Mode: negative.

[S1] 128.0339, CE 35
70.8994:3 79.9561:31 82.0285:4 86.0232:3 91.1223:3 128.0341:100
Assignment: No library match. No formula scored well. Precursor loses C2H2O to 86.0232, CH2O2 to 82.0285. Elutes at 756 s.

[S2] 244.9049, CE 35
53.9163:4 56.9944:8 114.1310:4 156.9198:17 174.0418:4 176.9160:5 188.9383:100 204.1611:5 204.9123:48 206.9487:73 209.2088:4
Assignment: Reads as inorganic or metal-containing ion. Confidence 0.80. Elutes at 1082 s.

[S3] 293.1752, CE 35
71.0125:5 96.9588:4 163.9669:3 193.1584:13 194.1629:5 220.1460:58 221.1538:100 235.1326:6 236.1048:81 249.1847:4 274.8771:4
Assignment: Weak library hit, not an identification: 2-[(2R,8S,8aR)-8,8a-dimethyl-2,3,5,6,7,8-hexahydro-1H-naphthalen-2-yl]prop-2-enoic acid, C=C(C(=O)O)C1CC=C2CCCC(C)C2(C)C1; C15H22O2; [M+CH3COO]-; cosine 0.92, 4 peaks. Candidate ion formulas, none certain: C17H25O4- 0.89. If C17H25O4-: fragments: 249.1847 C16H25O2-, 221.1538 C14H21O2-. Elutes at 1490 s.

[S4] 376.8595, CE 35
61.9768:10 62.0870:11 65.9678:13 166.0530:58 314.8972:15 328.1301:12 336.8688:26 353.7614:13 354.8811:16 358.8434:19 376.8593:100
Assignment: Reads as inorganic or metal-containing ion. Confidence 0.80. Elutes at 1365 s.

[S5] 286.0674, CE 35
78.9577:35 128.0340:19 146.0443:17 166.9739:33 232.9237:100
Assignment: Ion formula probably C10H12N3O7-. Another ion of the same compound would help confirm this. Much of the strong signal is not assigned to this ion. Elutes at 680 s.

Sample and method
Source: Mus musculus
Instrument: Thermo Q Exactive Orbitrap
Study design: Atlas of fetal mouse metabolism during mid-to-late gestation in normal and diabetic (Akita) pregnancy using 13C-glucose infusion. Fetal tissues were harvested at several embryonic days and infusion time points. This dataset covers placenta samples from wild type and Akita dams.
Sample metadata: genotype: wild type; method: HILIC, polarity switching, 13C-glucose tracing; material: placenta; chromatography: HILIC; SeQuant ZIC-HILIC (150 x 2.1mm,5um)
Data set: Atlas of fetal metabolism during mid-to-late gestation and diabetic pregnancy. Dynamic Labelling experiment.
